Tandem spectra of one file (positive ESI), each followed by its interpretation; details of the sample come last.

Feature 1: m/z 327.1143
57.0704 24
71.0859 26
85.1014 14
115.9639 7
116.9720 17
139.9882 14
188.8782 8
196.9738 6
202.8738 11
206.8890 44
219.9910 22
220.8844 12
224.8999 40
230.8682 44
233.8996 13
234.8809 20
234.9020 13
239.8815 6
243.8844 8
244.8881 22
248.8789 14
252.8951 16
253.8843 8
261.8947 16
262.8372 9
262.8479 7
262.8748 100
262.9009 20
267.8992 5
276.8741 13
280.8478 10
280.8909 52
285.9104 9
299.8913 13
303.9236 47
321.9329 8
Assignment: Small ions: 85.1014 C6H13+, 71.0859 C5H11+, 57.0704 C4H9+. No formula scored well. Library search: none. Elutes at 14.1 min.

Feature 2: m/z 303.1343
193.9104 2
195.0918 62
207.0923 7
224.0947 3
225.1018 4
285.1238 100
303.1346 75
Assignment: [M+H]+ of C16H18N2O4; best candidate, uncertain: Aspergillspin B, OCC(O)C(O)CC(O)c1nccc2c1[nH]c1ccccc12. Elutes at 2.5 min.
Peaks:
  303.1346 C16H19N2O4+ precursor
  285.1238 C16H17N2O3+
  225.1018 C14H13N2O+
  207.0923 C14H11N2+
  195.0918 C13H11N2+
Candidates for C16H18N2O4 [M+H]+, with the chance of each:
  Aspergillspin B, OCC(O)C(O)CC(O)c1nccc2c1[nH]c1ccccc12 (0.54)
  none of these (0.46)

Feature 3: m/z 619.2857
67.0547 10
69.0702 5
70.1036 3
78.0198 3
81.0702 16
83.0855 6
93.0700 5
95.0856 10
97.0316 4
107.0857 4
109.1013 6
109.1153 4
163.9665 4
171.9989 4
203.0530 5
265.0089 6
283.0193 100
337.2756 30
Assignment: Probably LPI 18:2, C27H49O12P, as [M+Na]+. Elutes at 11.2 min.
Peaks:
  283.0193 C6H13NaO9P+
  265.0089 C6H11NaO8P+
  203.0530 C6H12NaO6+
  109.1013 C8H13+
  107.0857 C8H11+
  95.0856 C7H11+
  93.0700 C7H9+
  83.0855 C6H11+
  81.0702 C6H9+
  69.0702 C5H9+
  67.0547 C5H7+

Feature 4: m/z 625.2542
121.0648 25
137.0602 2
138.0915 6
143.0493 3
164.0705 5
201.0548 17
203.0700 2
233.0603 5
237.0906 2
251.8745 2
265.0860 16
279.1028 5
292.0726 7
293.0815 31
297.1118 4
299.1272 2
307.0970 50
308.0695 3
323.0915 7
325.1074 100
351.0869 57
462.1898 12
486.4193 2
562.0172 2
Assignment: Likely Grossamide or its isomer, COc1cc(C2Oc3c(OC)cc(C=CC(=O)NCCc4ccc(O)cc4)cc3C2C(=O)NCCc2ccc(O)cc2)ccc1O or a close isomer (C36H36N2O8, [M+H]+). Elutes at 8.8 min.
Peaks:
  351.0869 C20H15O6+
  325.1074 C19H17O5+
  323.0915 C19H15O5+
  307.0970 C19H15O4+
  297.1118 C18H17O4+
  293.0815 C18H13O4+
  279.1028 C18H15O3+
  265.0860 C17H13O3+
  233.0603 C16H9O2+
  201.0548 C12H9O3+
  164.0705 C9H10NO2+
  138.0915 C8H12NO+
  121.0648 C8H9O+
Candidates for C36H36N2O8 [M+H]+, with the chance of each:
  Grossamide or its isomer, COc1cc(C2Oc3c(OC)cc(C=CC(=O)NCCc4ccc(O)cc4)cc3C2C(=O)NCCc2ccc(O)cc2)ccc1O (0.36)
  COc1cc(C=C(C(=O)NCCc2ccc(O)cc2)C(=Cc2ccc(O)c(OC)c2)C(=O)NCCc2ccc(O)cc2)ccc1O (0.05)
  COc1cc(O)cc(C2Oc3c(OC)cc(C=CC(=O)NCCc4ccc(O)cc4)cc3C2C(=O)NCCc2ccc(O)cc2)c1 (0.03)
  none of these (0.56)

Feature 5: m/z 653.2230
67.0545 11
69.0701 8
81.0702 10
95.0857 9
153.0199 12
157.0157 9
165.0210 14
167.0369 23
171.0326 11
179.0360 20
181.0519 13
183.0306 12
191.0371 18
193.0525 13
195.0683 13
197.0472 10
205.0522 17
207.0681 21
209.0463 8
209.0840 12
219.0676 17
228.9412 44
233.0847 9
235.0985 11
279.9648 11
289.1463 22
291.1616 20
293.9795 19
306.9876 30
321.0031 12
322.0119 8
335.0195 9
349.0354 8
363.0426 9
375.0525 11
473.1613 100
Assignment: Neutral losses: C6H12O6 to 473.1613. Small ions: 95.0857 C7H11+, 81.0702 C6H9+, 69.0701 C5H9+, 67.0545 C5H7+. No formula scored well. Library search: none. Elutes at 14.0 min.

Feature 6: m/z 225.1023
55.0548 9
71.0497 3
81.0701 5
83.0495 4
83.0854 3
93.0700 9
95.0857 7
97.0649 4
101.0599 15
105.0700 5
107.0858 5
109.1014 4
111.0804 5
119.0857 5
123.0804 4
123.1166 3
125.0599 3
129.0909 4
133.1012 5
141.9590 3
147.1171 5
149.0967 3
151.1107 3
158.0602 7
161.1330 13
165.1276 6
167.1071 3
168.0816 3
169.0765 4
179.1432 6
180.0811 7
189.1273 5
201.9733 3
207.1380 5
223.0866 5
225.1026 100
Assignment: Neutral losses: CH3NO to 180.0811. Small ions: 169.0765 C11H9N2+, 149.0967 C10H13O+, 147.1171 C11H15+, 133.1012 C10H13+, 123.1166 C9H15+, 123.0804 C8H11O+, 119.0857 C9H11+, 111.0804 C7H11O+, 109.1014 C8H13+, 107.0858 C8H11+, 105.0700 C8H9+, 101.0599 C5H9O2+, 97.0649 C6H9O+, 95.0857 C7H11+, 93.0700 C7H9+, 83.0854 C6H11+, 81.0701 C6H9+, 71.0497 C4H7O+, 55.0548 C4H7+. No formula scored well. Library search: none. Elutes at 6.8 min.

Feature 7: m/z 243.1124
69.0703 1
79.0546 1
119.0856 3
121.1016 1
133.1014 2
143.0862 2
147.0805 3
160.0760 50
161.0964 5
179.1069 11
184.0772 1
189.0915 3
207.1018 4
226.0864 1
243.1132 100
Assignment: Formula candidates: C14H15N2O2+, score 0.87. Under C14H15N2O2+: assigned ions: 189.0915 C12H13O2+, 161.0964 C11H13O+, 160.0760 C10H10NO+, 147.0805 C10H11O+, 119.0856 C9H11+. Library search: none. Elutes at 4.8 min.

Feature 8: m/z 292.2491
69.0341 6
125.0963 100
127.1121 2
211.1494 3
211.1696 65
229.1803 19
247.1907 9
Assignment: Ion formula probably C15H34NO4+. Elutes at 4.8 min.
Peaks:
  247.1907 C13H27O4+
  229.1803 C13H25O3+
  211.1696 C13H23O2+
  125.0963 C8H13O+
  69.0341 C4H5O+

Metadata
Mass spectrometer: Q Exactive
Sample metadata: extract: methanol-water 1:1; material: Ketchup; method: reverse phase C18, positive ESI, Q Exactive
Data set: Burger ingredients common human diet
